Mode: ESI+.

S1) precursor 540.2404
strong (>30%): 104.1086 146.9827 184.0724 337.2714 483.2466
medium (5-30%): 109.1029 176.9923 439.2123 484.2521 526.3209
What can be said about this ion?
Unknown. tR 7.6 min.

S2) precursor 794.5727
strong (>30%): 184.0742
medium (5-30%): 125.0056 146.9819 185.0780 542.4921 543.4882 605.5499 606.5500 [C38H72NO4+] 621.4866 [C34H70O7P+] 725.5591 778.5389 [C44H77NO8P+ (CH4 lost)] 782.5658 791.5749 792.5931
weak (<5%): 265.2503 339.2906 726.5662 779.5433 783.5833 786.4780 786.6011 790.5677
What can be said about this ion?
Tentative composition C45H81NO8P+. tR 14.2 min.

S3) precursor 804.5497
strong (>30%): 146.9812 184.0726
medium (5-30%): 135.1209 185.0760 207.9988 353.3037 [C22H41O3+] 749.4902 756.5240 782.5608 783.5606 801.5671 801.6749 802.5355 802.6625 804.5550 [C46H79NO8P+ precursor]
Which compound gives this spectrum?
Probably PC 38:7, C46H78NO8P, as [M+H]+. This scan alone may not settle the call. tR 12.4 min.

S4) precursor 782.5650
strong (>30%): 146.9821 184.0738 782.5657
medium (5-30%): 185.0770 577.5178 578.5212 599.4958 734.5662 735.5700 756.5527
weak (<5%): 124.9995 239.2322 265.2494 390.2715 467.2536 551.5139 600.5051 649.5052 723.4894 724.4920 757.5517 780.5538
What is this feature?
Tentative composition C42H82NNaO8P+. tR 11.3 min.

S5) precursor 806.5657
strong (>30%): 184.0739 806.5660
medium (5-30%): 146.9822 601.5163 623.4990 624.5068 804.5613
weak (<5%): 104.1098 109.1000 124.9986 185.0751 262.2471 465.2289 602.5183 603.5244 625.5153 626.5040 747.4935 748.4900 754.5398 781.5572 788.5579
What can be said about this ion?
Ion C46H81NO8P+, likely [M+H]+ of C46H80NO8P; structure open. tR 16.9 min.

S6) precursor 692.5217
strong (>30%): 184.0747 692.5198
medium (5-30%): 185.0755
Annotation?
[M+H]+ of PC 29:0, C37H74NO8P. This scan alone may not settle the call. tR 15.3 min.

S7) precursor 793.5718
strong (>30%): 603.5364 604.5370
medium (5-30%): 146.9817 167.9835 184.0732 195.0026 198.9727 265.2523 [C18H33O+] 266.2498 [C17H32NO+] 337.2696 339.2892 [C21H39O3+] 340.2896 341.3032 [C21H41O3+] 605.5411 649.5160 655.5618 749.4454 790.5521
weak (<5%): 789.6077
What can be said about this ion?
Tentative composition C41H82N2O10P+. This ion alone may not settle the call. tR 13.4 min.

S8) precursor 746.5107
strong (>30%): 184.0738 746.5085 [C43H73NO7P+ precursor]
medium (5-30%): 105.0723 120.9665 145.9990 146.9816 164.0095 176.9910 185.0762 200.9522 279.2706 [C19H35O+] 463.2242 [C25H36O6P+] 472.9008 601.5193 602.5224 605.4931 606.4963 703.4642 704.4736 [C40H67NO7P+ (C3H6 lost)] 742.5445 743.5349 744.5576
Identity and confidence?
Tentative composition C43H73NO7P+. This scan alone may not settle the call. tR 14.3 min.

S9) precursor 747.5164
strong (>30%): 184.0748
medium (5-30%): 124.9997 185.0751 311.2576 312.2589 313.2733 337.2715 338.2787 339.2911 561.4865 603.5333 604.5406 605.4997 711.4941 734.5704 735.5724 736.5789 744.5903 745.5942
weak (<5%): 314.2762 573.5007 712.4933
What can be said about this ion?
Ranked ion formulas (unconfirmed): C40H76O10P+ (score 0.19, explains 69%). Mass differences fit 2 H2O to 711.4941. tR 12.0 min.

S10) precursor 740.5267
strong (>30%): 184.0736
medium (5-30%): 109.1020 [C8H13+] 124.9978 146.9813 185.0823 601.5211 [C39H69O4+] 602.5148 725.5370 738.5131
weak (<5%): 149.1332 [C11H17+] 265.2622 313.2627 542.4983 728.5236 729.5289 736.5602
Identity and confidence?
Tentative composition C41H75NO8P+. This scan alone may not settle the call. tR 15.9 min.

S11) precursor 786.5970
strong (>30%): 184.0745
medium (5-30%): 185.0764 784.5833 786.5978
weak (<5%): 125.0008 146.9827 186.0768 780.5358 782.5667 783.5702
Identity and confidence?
Composition C44H85NO8P+; not identified further. This scan alone may not settle the call. tR 16.6 min.

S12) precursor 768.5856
strong (>30%): 184.0743 768.5895 [C44H83NO7P+ precursor]
medium (5-30%): 125.0012 185.0774 627.5363 [C41H71O4+] 766.5717
weak (<5%): 104.1090 146.9817 166.0605 186.0775 341.3062 628.5485
Identity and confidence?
Tentative composition C44H83NO7P+. tR 9.8 min.

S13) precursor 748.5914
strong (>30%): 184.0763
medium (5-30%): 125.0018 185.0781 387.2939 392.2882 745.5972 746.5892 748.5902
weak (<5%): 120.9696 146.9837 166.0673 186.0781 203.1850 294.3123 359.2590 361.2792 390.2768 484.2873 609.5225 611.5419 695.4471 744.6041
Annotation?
Ion C41H83NO8P+, likely [M+H]+ of C41H82NO8P; structure open. tR 16.3 min.

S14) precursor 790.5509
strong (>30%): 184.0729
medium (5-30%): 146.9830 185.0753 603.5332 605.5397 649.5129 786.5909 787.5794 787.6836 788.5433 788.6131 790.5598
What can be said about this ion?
Ion C42H81NO10P+, likely [M+H]+ of C42H80NO10P; structure open. This scan alone may not settle the call. tR 9.5 min.

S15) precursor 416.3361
strong (>30%): 416.3353 [C23H46NO5+ precursor]
medium (5-30%): 144.1017 [C7H14NO2+]
weak (<5%): 133.0611 145.0459
Best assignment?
Probably CAR 16:0;O, C23H45NO5, as [M+H]+. tR 7.5 min.

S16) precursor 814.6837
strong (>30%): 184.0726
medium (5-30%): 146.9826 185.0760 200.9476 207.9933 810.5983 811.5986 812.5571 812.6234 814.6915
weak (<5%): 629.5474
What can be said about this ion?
Tentative composition C47H94N2O6P+. What was isolated is the M+1 isotope of that ion. tR 14.3 min.

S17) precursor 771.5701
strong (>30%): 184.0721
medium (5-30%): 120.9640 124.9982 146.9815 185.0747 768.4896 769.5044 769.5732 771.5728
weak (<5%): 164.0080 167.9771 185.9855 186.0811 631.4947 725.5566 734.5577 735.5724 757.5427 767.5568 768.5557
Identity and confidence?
Tentative composition C43H81NO8P+. tR 15.6 min.

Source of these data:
Organism: Homo sapiens
MS platform: maXis
Preparation in this study: Tissue sections extracted with ethyl acetate:methanol:water 2:2:1 (1 ml/g), dried, analysed by LC-MS/MS on a maXis high-resolution QTOF.
Study design: Explanted lungs from three cystic fibrosis patients were sectioned and the tissue pieces extracted for untargeted LC-MS/MS metabolomics. The aim was to map the chemical environments, including drugs and microbial metabolites, within and between lungs.
Extract: ethyl acetate:methanol:water 2:2:1
Clinical group: cystic fibrosis
Material: lung tissue
Dataset: Cystic Fibrosis Human lung tissue
Keywords: cystic fibrosis, human tissue, lung
